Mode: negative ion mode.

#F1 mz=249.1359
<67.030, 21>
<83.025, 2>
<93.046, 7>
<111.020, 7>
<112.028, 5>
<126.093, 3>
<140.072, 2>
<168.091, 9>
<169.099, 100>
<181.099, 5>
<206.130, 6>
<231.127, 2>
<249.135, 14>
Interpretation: Tentatively Cyclo(histidyl-leucyl), CC(C)CC1NC(=O)C(Cc2cnc[nH]2)NC1=O or a related isomer (C12H18N4O2, [M-H]-). Observed at 98 s. Collision energy 77.
Peak formulas, by exact mass: 67.030 = C3H3N2-; 93.046 = C5H5N2-; 111.020 = C4H3N2O2-; 169.099 = C8H13N2O2- (loss of C4H4N2); 181.099 = C9H13N2O2- (loss of C3H4N2); 206.130 = C11H16N3O- (loss of HNCO); 249.135 = precursor
Candidates for C12H18N4O2 [M-H]-, with the chance of each: Cyclo(histidyl-leucyl), CC(C)CC1NC(=O)C(Cc2cnc[nH]2)NC1=O, p=0.67; not listed, p=0.33

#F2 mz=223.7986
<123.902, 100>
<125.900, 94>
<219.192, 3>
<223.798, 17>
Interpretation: Reads as inorganic or metal-containing ion. This scan alone may not settle the call. Observed at 98 s. Collision energy 77.

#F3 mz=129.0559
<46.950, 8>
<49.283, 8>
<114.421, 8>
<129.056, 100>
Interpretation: Composition C6H9O3-; not identified further. This scan alone may not settle the call. Observed at 97 s. Collision energy 77.

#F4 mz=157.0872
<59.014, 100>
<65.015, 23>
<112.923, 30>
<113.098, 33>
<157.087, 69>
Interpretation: C8H13O3-; most likely C8H14O3 as [M-H]-. No structure assigned. The spectrum may be mixed. Observed at 99 s. Collision energy 77.
Peak formulas, by exact mass: 59.014 = C2H3O2- (loss of C6H10O); 113.098 = C7H13O- (loss of CO2); 157.087 = precursor
Candidates for C8H14O3 [M-H]-, with the chance of each: 5-hydroxy-4-(2-methylpropyl)oxolan-2-one, CC(C)CC1CC(=O)OC1O, p=0.09; 4-tert-butyl-5-hydroxyoxolan-2-one, CC(C)(C)C1CC(=O)OC1O, p=0.06; not listed, p=0.85

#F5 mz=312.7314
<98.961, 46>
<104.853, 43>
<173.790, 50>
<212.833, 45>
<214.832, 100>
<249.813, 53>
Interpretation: Reads as inorganic or metal-containing ion. Observed at 98 s. Collision energy 77.

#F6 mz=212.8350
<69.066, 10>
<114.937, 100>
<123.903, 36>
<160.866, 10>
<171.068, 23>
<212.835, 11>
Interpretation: Reads as inorganic or metal-containing ion. Observed at 98 s. Collision energy 77.

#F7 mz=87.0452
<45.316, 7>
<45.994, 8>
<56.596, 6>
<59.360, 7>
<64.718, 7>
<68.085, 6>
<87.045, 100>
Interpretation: Best ion formula, uncertain: C4H7O2-. This scan alone may not settle the call. Observed at 99 s. Collision energy 77.

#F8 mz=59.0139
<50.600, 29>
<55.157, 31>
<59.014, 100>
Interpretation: Composition C2H3O2-; not identified further. This scan alone may not settle the call. Observed at 97 s. Collision energy 77.

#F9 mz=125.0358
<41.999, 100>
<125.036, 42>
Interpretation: Composition C5H5N2O2-; not identified further. This scan alone may not settle the call. Observed at 97 s. Collision energy 77.
Peak formulas, by exact mass: 41.999 = CNO- (loss of C4H5NO); 125.036 = precursor
Candidates for C5H6N2O2 [M-H]-, with the chance of each: Thymine, Cc1cnc(O)nc1O, p=0.43; 6-methyl-1H-pyrimidine-2,4-dione, Cc1cc(=O)[nH]c(=O)[nH]1, p=0.05; 2-methylimidazole-2-carboxylic acid, CC1(C(=O)O)N=CC=N1, p=0.04; not listed, p=0.48

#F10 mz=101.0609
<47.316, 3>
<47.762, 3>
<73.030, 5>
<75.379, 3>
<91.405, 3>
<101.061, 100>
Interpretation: Composition C5H9O2-; not identified further. This scan alone may not settle the call. Observed at 98 s. Collision energy 77.

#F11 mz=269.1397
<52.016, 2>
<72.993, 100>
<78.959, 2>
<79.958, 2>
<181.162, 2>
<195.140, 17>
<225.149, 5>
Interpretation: Tentatively O=C(O)C(O)C(C(=O)O)C12CCCCC1CCCC2 (C14H22O5, [M-H]-). Observed at 95 s. Collision energy 77.
Peak formulas, by exact mass: 72.993 = C2HO3-; 195.140 = C12H19O2- (loss of C2H2O3); 225.149 = C13H21O3- (loss of CO2)
Candidates for C14H22O5 [M-H]-, with the chance of each: O=C(O)C(O)C(C(=O)O)C12CCCCC1CCCC2, p=0.51; O=C(O)C(O)C(C(=O)O)C1CCCC2CCCCC21, p=0.05; not listed, p=0.44

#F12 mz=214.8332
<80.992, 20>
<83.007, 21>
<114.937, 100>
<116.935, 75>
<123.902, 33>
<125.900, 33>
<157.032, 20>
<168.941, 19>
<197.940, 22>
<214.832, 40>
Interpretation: Reads as inorganic or metal-containing ion. Observed at 98 s. Collision energy 77.

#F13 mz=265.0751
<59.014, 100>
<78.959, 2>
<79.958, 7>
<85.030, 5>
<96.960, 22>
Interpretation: C10H17O6S-; most likely C10H18O6S as [M-H]-. No structure assigned. This scan alone may not settle the call. Observed at 95 s. Collision energy 77.
Peak formulas, by exact mass: 59.014 = C2H3O2-; 85.030 = C4H5O2-; 96.960 = HO4S-

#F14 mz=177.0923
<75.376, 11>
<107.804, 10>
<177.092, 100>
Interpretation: Composition C11H13O2-; not identified further. This scan alone may not settle the call. Observed at 97 s. Collision energy 77.

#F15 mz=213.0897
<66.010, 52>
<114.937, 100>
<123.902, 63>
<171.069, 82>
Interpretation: Composition C10H9N6-; not identified further. This scan alone may not settle the call. Observed at 95 s. Collision energy 77.

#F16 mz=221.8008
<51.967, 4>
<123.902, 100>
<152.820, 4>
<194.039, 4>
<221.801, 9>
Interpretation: Reads as inorganic or metal-containing ion. Observed at 98 s. Collision energy 77.

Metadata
Source: Escherichia coli
MS platform: Thermo Orbitrap Exploris 240
Preparation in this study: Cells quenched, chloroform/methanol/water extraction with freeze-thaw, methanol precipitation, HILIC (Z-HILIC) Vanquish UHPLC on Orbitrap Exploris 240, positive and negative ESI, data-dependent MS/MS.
Strain: clinical isolate
Time: 4 h
Material: bacterial cell pellet
Dose: 4x MIC
Title: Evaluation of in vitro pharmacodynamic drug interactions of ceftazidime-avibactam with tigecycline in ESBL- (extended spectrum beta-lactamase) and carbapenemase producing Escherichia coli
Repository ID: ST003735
